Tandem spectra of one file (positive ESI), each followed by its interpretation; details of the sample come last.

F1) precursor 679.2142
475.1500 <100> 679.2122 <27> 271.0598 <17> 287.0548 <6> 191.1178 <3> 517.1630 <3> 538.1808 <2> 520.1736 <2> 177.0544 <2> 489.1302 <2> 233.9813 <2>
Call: Tentative composition C34H40KO12+. Another ion of the same compound would help confirm this. Eluted at 291 s.
Fragment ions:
  679.2122 = precursor
  475.1500 = C26H28KO6+
  287.0548 = C15H11O6+
  271.0598 = C15H11O5+

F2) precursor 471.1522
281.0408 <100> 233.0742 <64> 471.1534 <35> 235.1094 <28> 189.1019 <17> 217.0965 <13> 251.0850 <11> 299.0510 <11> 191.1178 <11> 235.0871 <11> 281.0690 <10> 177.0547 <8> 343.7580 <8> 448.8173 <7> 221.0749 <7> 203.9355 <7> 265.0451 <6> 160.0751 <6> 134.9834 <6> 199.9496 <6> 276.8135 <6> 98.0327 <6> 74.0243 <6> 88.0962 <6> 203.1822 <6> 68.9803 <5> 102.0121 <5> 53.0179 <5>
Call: Tentative composition C23H27N4O3S2+. Eluted at 294 s.
Fragment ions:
  471.1534 = precursor
  299.0510 = C12H15N2O3S2+
  235.1094 = C15H13N3+•
  233.0742 = C12H13N2OS+
  221.0749 = C11H13N2OS+
  217.0965 = C12H13N2O2+
  191.1178 = C11H15N2O+
  189.1019 = C11H13N2O+
  177.0547 = C10H9O3+
  160.0751 = C10H10NO+
  74.0243 = C2H4NO2+
  68.9803 = C3HS+

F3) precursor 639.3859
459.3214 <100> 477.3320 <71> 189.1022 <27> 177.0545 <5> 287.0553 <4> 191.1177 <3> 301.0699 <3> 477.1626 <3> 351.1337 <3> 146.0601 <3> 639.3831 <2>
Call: Tentative composition C36H56NaO8+. Another ion of the same compound would help confirm this. Eluted at 294 s.
Fragment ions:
  639.3831 = precursor
  477.3320 = C30H46NaO3+
  459.3214 = C30H44NaO2+
  177.0545 = C10H9O3+

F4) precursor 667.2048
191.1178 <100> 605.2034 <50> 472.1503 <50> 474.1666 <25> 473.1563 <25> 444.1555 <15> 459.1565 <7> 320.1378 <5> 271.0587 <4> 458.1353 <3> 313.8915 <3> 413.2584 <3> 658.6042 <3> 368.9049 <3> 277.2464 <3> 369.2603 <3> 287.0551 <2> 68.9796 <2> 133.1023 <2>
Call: Ion C34H35O14+, likely [M+H]+ of C34H34O14; structure open. A better scan would help confirm this. Eluted at 296 s.
Fragment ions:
  605.2034 = C33H33O11+ loss of CH2O3
  474.1666 = C28H26O7+•
  472.1503 = C28H24O7+•
  444.1555 = C27H24O6+•

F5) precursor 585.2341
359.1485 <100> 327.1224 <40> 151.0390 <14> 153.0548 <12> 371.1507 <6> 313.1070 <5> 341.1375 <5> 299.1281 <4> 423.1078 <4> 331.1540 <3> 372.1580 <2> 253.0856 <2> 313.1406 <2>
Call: Ion C31H37O11+, likely [M+H]+ of C31H36O11; structure open. Eluted at 296 s.
Fragment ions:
  371.1507 = C21H23O6+
  359.1485 = C20H23O6+
  341.1375 = C20H21O5+
  327.1224 = C19H19O5+
  313.1070 = C18H17O5+
  299.1281 = C18H19O4+
  153.0548 = C8H9O3+
  151.0390 = C8H7O3+

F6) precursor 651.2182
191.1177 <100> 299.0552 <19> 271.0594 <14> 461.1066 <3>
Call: Candidate ion formulas, none certain: C33H35N2O12+ 0.13. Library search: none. Eluted at 297 s.

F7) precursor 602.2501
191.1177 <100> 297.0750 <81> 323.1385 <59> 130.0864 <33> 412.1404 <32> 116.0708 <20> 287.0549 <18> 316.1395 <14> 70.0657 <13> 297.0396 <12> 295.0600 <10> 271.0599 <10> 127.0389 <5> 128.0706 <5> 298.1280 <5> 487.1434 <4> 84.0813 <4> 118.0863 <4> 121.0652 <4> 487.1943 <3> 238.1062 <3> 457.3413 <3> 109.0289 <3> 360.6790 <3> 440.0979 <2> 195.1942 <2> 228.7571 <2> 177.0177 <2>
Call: Tentative composition C33H36N3O8+. Eluted at 298 s.
Fragment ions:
  412.1404 = C22H22NO7+
  323.1385 = C19H19N2O3+
  316.1395 = C14H22NO7+
  298.1280 = C14H20NO6+
  297.0750 = C17H13O5+
  297.0396 = C16H9O6+
  295.0600 = C17H11O5+
  287.0549 = C15H11O6+
  271.0599 = C15H11O5+
  191.1177 = C11H15N2O+
  130.0864 = C6H12NO2+
  128.0706 = C6H10NO2+
  127.0389 = C6H7O3+
  121.0652 = C8H9O+
  118.0863 = C5H12NO2+
  116.0708 = C5H10NO2+
  84.0813 = C5H10N+
  70.0657 = C4H8N+

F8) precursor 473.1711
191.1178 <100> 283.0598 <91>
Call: Ion C27H25N2O6+, likely [M+H]+ of C27H24N2O6; structure open. Eluted at 299 s.
Fragment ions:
  283.0598 = C16H11O5+
  191.1178 = C11H15N2O+
Candidates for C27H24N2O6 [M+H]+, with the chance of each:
  O=c1cc(-c2ccc(O)cc2)oc2c(CN3CC4CC(C3)c3cccc(=O)n3C4)c(O)cc(O)c12 (in silico): 0.17
  none of these: 0.83

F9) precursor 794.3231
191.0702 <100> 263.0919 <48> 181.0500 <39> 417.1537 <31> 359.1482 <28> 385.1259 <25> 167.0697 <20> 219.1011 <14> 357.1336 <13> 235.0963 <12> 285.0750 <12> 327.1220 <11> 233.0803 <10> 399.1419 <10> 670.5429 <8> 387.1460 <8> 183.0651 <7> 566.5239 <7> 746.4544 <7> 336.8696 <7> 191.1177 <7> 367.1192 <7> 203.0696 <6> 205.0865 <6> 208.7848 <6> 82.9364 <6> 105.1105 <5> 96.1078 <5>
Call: Ion C38H52NO17+, likely [M+NH4]+ of C38H48O17; structure open. Eluted at 299 s.
Fragment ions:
  417.1537 = C22H25O8+
  387.1460 = C21H23O7+
  367.1192 = C21H19O6+
  359.1482 = C20H23O6+
  357.1336 = C20H21O6+
  327.1220 = C19H19O5+
  285.0750 = C16H13O5+
  263.0919 = C14H15O5+
  235.0963 = C13H15O4+
  233.0803 = C13H13O4+
  219.1011 = C13H15O3+
  205.0865 = C12H13O3+
  203.0696 = C12H11O3+
  191.0702 = C11H11O3+
  183.0651 = C9H11O4+
  181.0500 = C9H9O4+
  167.0697 = C9H11O3+

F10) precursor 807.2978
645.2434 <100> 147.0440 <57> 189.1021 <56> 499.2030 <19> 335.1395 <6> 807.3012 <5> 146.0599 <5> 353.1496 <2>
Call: Tentative composition C39H49O18+. What was isolated is the M+2 isotope of that ion. Eluted at 299 s.

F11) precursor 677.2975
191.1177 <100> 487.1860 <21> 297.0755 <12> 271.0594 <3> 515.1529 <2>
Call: No confident formula. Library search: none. Eluted at 301 s.

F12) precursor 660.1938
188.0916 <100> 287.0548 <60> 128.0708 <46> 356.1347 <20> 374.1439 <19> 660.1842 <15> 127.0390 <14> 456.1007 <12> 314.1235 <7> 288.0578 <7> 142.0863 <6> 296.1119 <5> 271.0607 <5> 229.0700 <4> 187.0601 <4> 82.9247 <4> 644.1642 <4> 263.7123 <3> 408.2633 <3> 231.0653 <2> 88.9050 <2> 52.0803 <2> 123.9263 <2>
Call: Candidate ion formulas, none certain: C31H34NO15+ 0.53. Under C31H34NO15+: main product ions: 456.1007 C15H22NO15+, 374.1439 C16H24NO9+, 356.1347 C16H22NO8+, 314.1235 C14H20NO7+, 296.1119 C14H18NO6+, 287.0548 C15H11O6+, 271.0607 C15H11O5+, 229.0700 C10H13O6+, 188.0916 C8H14NO4+, 187.0601 C8H11O5+, 127.0390 C6H7O3+. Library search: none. Eluted at 303 s.

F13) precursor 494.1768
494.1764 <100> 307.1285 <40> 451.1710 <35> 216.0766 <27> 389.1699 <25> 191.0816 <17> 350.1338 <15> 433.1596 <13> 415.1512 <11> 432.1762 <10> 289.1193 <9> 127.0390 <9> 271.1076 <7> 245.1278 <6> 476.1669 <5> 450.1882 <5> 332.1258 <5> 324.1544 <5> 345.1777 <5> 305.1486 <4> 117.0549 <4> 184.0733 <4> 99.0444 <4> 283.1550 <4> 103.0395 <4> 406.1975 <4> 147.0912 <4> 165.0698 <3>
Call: Neutral losses: H2O to 476.1669, HNCO to 451.1710, CO2 to 450.1882, C6H10O5 to 332.1258. Fragments with one fitting formula: 147.0912 C9H11N2+, 117.0549 C5H9O3+, 103.0395 C4H7O3+, 99.0444 C5H7O2+. Candidate ion formulas, none certain: C22H28N3O10+ 0.45. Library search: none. Eluted at 304 s.

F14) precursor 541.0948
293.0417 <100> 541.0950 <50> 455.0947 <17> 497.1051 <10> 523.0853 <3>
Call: [M+Na]+ of C24H22O13; probably O=C(O)CC(=O)OCC1OC(Oc2cc(O)c3c(=O)cc(-c4ccc(O)cc4)oc3c2)C(O)C(O)C1O or a near isomer. Eluted at 305 s.
Fragment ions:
  541.0950 = precursor
  497.1051 = C23H22NaO11+ loss of CO2
  455.0947 = C21H20NaO10+ loss of C3H2O3
  293.0417 = C15H10NaO5+
Candidates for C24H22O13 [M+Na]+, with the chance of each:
  O=C(O)CC(=O)OCC1OC(Oc2cc(O)c3c(=O)cc(-c4ccc(O)cc4)oc3c2)C(O)C(O)C1O: 0.16
  Malonylgenistin, O=C(O)CC(=O)OCC1OC(Oc2cc(O)c3c(=O)c(-c4ccc(O)cc4)coc3c2)C(O)C(O)C1O: 0.06
  none of these: 0.78

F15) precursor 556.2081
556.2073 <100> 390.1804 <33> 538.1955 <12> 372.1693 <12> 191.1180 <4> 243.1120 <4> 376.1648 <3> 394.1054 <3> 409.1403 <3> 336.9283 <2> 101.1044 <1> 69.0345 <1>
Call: Candidate ion formulas, none certain: C31H30N3O7+ 0.31. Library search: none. Eluted at 307 s.

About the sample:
Organism or sample type: Genista tinctoria
Instrument: Orbitrap Fusion
Study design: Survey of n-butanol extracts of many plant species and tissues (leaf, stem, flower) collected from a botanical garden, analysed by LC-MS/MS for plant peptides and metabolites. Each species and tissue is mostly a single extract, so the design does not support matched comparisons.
Setting: botanical garden, adult live plants
Project: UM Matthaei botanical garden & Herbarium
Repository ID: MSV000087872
